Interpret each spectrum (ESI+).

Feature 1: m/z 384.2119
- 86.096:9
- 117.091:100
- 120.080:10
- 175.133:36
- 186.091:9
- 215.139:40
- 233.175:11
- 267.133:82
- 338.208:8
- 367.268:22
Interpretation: Ion formula probably C18H30N3O6+. Retention 3.0 min.
Peak assignments: 338.208 C17H28N3O4+; 267.133 C13H19N2O4+; 233.175 C12H25O4+; 215.139 C10H19N2O3+; 186.091 C12H12NO+; 175.133 C9H19O3+; 120.080 C8H10N+; 117.091 C6H13O2+; 86.096 C5H12N+

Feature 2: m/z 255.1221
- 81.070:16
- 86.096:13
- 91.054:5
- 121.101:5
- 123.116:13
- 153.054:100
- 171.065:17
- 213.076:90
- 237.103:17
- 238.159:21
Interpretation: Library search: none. No confident formula. Mass differences fit C3H6 to 213.076. By mass alone: 153.054 C8H9O3+, 123.116 C9H15+, 121.101 C9H13+, 86.096 C5H12N+, 81.070 C6H9+. Retention 3.1 min.

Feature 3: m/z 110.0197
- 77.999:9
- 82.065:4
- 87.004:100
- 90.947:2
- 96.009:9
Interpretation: Probably not a sample metabolite as such: magnesium adduct ion, MgC2H4N3O+. Retention 3.2 min.

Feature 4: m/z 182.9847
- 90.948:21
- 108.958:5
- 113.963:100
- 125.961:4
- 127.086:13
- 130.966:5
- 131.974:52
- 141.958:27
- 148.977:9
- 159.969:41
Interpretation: Probably not a sample metabolite as such: iron adduct ion, FeC5H7N2O2+. Retention 3.2 min.

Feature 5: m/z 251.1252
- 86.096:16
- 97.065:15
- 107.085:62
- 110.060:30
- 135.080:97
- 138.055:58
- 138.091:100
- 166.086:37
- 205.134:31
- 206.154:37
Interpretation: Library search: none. No confident formula. By mass alone: 107.085 C8H11+, 97.065 C6H9O+, 86.096 C5H12N+. Retention 3.2 min.

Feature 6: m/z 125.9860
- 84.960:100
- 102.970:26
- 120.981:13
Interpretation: Probably not a sample metabolite as such: calcium adduct ion, CaC3H4NO2+. Retention 3.3 min.

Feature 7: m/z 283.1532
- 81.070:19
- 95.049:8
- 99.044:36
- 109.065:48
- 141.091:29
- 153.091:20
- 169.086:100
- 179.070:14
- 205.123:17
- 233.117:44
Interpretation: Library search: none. Candidate ion formulas, none certain: C15H23O5+ (score 0.77, explains 89%). Under C15H23O5+: fragments: 233.117 C14H17O3+, 179.070 C10H11O3+, 169.086 C9H13O3+, 153.091 C9H13O2+, 141.091 C8H13O2+, 109.065 C7H9O+, 99.044 C5H7O2+, 95.049 C6H7O+, 81.070 C6H9+. Retention 3.3 min.

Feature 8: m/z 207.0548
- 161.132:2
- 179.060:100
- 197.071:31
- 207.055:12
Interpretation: [M+H-H2O]+ of C13H8N2O2, probably phenazine-1-carboxylic acid, O=C(O)c1cccc2nc3ccccc3nc12. Retention 3.3 min.
Chance of each structure for C13H8N2O2 [M+H-H2O]+: phenazine-1-carboxylic acid, O=C(O)c1cccc2nc3ccccc3nc12 0.88; none of these 0.12
Peak assignments: 207.055 C13H7N2O+ (precursor); 179.060 C12H7N2+

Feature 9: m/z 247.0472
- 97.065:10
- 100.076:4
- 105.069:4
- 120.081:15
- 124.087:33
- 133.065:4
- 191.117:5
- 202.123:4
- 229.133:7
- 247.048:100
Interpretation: The ion is C13H8N2NaO2+. This ion alone may not settle the call. Retention 3.3 min.

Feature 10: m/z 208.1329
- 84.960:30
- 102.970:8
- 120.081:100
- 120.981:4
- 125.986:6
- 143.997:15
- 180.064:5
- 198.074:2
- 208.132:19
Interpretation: Ion formula probably C12H18NO2+. Retention 3.4 min.
Peak assignments: 208.132 C12H18NO2+ (precursor); 120.081 C8H10N+

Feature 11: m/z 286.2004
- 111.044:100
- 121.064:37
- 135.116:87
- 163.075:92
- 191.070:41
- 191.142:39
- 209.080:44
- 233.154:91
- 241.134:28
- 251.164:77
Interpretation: Ion formula probably C15H28NO4+. Retention 3.4 min.
Peak assignments: 251.164 C15H23O3+; 233.154 C15H21O2+; 191.142 C13H19O+; 135.116 C10H15+; 121.064 C8H9O+; 111.044 C6H7O2+

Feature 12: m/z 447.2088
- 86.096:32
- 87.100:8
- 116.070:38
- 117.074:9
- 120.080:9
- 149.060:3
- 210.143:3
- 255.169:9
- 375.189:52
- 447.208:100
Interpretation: Ion C21H32N2NaO7+, likely [M+Na]+ of C21H32N2O7; structure open. This ion alone may not settle the call. Retention 3.5 min.
Peak assignments: 447.208 C21H32N2NaO7+ (precursor); 375.189 C18H28N2NaO5+; 255.169 C13H23N2O3+; 149.060 C9H9O2+; 120.080 C8H10N+; 116.070 C5H10NO2+; 86.096 C5H12N+

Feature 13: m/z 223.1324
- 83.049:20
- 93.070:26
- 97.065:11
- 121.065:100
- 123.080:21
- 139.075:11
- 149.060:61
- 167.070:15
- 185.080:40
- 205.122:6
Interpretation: Ion C13H19O3+, likely [M+H]+ of C13H18O3; structure open. Retention 3.5 min.
Chance of each structure for C13H18O3 [M+H]+: CC(C)=CC(=O)CCCCC1C=CC(=O)O1 (in silico) 0.11; none of these 0.89
Peak assignments: 205.122 C13H17O2+; 167.070 C9H11O3+; 149.060 C9H9O2+; 139.075 C8H11O2+; 123.080 C8H11O+; 121.065 C8H9O+; 97.065 C6H9O+; 93.070 C7H9+; 83.049 C5H7O+

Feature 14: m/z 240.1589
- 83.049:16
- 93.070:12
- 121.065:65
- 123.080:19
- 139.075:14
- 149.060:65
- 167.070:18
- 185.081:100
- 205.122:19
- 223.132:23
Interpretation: Ion formula probably C13H22NO3+. Retention 3.5 min.
Peak assignments: 223.132 C13H19O3+; 205.122 C13H17O2+; 167.070 C9H11O3+; 139.075 C8H11O2+; 123.080 C8H11O+; 121.065 C8H9O+; 93.070 C7H9+; 83.049 C5H7O+

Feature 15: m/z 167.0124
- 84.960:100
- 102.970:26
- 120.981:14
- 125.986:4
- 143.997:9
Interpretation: Likely inorganic or metal-containing ion. Retention 3.5 min.

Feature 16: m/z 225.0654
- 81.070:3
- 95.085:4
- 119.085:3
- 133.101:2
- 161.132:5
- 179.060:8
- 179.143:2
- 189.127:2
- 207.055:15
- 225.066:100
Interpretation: Tentatively phenazine-1-carboxylic acid, O=C(O)c1cccc2nc3ccccc3nc12 (C13H8N2O2, [M+H]+). Retention 3.5 min.

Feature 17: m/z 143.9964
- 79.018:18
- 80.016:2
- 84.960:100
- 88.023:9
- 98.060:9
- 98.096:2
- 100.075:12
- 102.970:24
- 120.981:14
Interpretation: Probably not a sample metabolite as such: calcium adduct ion, CaC3H6NO3+. Retention 3.5 min.

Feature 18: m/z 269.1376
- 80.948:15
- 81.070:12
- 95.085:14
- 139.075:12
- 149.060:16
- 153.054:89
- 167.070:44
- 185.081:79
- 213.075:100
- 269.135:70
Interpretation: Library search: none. Candidate ion formulas, none certain: C14H21O5+ (score 0.72, explains 83%). Under C14H21O5+: assigned ions: 213.075 C10H13O5+, 185.081 C9H13O4+, 167.070 C9H11O3+, 153.054 C8H9O3+, 149.060 C9H9O2+, 139.075 C8H11O2+, 95.085 C7H11+, 81.070 C6H9+. Mass differences fit C4H8 to 213.075. Retention 3.6 min.

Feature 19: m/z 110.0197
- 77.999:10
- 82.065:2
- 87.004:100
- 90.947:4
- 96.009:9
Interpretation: Probably not a sample metabolite as such: magnesium adduct ion, MgC2H4N3O+. Retention 3.6 min.

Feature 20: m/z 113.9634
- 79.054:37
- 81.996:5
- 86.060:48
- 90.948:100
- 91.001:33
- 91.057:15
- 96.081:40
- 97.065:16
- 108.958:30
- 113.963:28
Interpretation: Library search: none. No confident formula. Retention 3.6 min.

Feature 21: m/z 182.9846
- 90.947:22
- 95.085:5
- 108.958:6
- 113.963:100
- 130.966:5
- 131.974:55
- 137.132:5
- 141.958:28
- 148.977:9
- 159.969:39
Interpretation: Likely inorganic or metal-containing ion. Retention 3.6 min.

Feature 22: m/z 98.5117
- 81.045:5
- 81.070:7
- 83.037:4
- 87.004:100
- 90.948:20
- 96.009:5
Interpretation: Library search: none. No confident formula. Retention 3.7 min.

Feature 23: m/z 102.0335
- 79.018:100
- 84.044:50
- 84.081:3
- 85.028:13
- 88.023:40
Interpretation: Ion formula probably C7H4N+. This ion alone may not settle the call. Much of the strong signal is not assigned to this ion. Retention 3.7 min.

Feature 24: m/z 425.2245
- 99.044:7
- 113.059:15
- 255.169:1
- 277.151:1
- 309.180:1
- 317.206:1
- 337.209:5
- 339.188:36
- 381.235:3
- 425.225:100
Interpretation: Ion C19H34N2NaO7+, likely [M+Na]+ of C19H34N2O7; structure open. Likely class: Carboxylic acids and derivatives. Retention 3.7 min.
Chance of each structure for C19H34N2O7 [M+Na]+: C=C(C)C(=O)OCCOC(=O)NCC(C)(C)CC(C)CCNC(=O)OCCO 0.11; C=C(C)C(=O)OCCOC(=O)NCCC(C)CC(C)(C)CNC(=O)OCCO 0.09; C=C(C)C(=O)OCCOC(=O)NCC(C)CC(C)(C)CCNC(=O)OCCO (in silico) 0.07; C=C(C)C(=O)OCCOC(=O)NCCC(C)(C)CC(C)CNC(=O)OCCO (in silico) 0.06; none of these 0.67
Peak assignments: 425.225 C19H34N2NaO7+ (precursor); 381.235 C18H34N2NaO5+; 339.188 C15H28N2NaO5+; 337.209 C16H30N2NaO4+; 113.059 C6H9O2+; 99.044 C5H7O2+

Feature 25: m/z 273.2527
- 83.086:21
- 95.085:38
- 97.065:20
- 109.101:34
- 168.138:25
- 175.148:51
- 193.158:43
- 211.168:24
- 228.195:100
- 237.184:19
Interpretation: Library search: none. No confident formula. Mass differences fit C2H7N to 228.195. By mass alone: 83.086 C6H11+. Retention 3.8 min.

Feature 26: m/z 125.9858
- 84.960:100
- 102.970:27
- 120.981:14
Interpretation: Probably not a sample metabolite as such: calcium adduct ion, CaC3H4NO2+. Retention 3.8 min.

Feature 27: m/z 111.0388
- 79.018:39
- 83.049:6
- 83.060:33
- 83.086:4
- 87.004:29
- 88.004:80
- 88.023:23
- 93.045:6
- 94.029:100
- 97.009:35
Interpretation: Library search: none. No confident formula. Retention 3.8 min.

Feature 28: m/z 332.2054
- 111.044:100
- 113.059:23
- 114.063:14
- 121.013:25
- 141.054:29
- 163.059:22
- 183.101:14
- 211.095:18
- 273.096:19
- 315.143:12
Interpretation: Ion formula probably C16H30NO6+. Retention 4.0 min.
Peak assignments: 183.101 C10H15O3+; 163.059 C6H11O5+; 141.054 C7H9O3+; 121.013 C3H5O5+; 113.059 C6H9O2+; 111.044 C6H7O2+

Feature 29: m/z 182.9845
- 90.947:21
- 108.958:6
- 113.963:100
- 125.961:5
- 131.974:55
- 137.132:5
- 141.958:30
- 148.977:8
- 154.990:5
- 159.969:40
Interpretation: Probably not a sample metabolite as such: iron adduct ion, FeC5H7N2O2+. Retention 4.0 min.

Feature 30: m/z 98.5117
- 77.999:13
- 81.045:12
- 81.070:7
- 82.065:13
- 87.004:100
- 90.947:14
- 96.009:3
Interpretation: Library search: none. No confident formula. Retention 4.0 min.

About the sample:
Organism: Homo sapiens
Instrument: Q Exactive
Preparation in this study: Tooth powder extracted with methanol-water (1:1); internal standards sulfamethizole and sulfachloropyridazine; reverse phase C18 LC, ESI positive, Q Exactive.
Extract: methanol-water (1:1)
Material: tooth powder
Clinical group: no disease reported
Method: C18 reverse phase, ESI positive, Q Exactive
Study: phase2 1000 teeth
